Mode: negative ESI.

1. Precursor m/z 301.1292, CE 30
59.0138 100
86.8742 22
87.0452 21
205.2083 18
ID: Best ion formula, uncertain: C14H21O7-. (p = 0.61) The spectrum may be mixed. Eluted at 5.4 min.
Assigned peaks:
59.0138 C2H3O2-
87.0452 C4H7O2-

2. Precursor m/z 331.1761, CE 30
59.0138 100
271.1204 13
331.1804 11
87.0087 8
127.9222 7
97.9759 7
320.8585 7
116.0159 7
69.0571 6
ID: Best ion formula, uncertain: C16H27O7-. A better scan would help confirm this. (p = 0.88) The spectrum may be mixed. Eluted at 5.4 min.
Assigned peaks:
59.0138 C2H3O2-
87.0087 C3H3O3-

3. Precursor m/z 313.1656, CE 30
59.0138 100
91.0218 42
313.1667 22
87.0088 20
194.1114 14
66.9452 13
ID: Best ion formula, uncertain: C16H25O6-. A better scan would help confirm this. (p = 0.87) The spectrum may be mixed. Eluted at 5.4 min.
Assigned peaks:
59.0138 C2H3O2-
87.0088 C3H3O3-
313.1667 C16H25O6- precursor

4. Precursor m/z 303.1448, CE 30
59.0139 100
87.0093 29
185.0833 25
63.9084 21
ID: Best ion formula, uncertain: C14H23O7-. (p = 0.66) The spectrum may be mixed. Eluted at 5.4 min.
Assigned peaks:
59.0139 C2H3O2-
87.0093 C3H3O3-

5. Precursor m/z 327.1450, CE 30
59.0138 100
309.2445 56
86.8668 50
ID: Ion formula C16H23O7-; adduct and structure open. A better scan would help confirm this. The spectrum may be mixed. Eluted at 5.4 min.

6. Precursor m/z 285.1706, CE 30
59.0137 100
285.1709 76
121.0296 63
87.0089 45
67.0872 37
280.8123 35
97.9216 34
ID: Best ion formula, uncertain: C15H25O5-. (p = 0.57) The spectrum may be mixed. Eluted at 5.4 min.
Assigned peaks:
59.0137 C2H3O2-
87.0089 C3H3O3-
121.0296 C7H5O2-
285.1709 C15H25O5- precursor

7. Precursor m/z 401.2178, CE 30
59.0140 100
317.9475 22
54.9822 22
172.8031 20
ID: Best ion formula, uncertain: C20H33O8-. (p = 0.89) The spectrum may be mixed. Eluted at 5.4 min.
Assigned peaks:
59.0140 C2H3O2-

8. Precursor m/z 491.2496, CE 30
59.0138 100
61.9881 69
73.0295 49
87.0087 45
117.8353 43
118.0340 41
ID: Best ion formula, uncertain: C23H39O11-. This ion alone may not settle the call. (p = 0.69) The spectrum may be mixed. Eluted at 5.4 min.
Assigned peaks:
59.0138 C2H3O2-
73.0295 C3H5O2-
87.0087 C3H3O3-

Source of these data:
Source: Caenorhabditis elegans
Mass spectrometer: Thermo Orbitrap ID-X Tribrid
Preparation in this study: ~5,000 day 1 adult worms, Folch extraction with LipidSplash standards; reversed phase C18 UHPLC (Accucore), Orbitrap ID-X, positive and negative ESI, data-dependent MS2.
Run details: medium: NGM plates with OP50, 51 mM NaCl; method: negative mode lipidomics, C18; genotype: osm-8(dr170) mutant; material: whole worms (day 1 adults); time: day 1 adult
Data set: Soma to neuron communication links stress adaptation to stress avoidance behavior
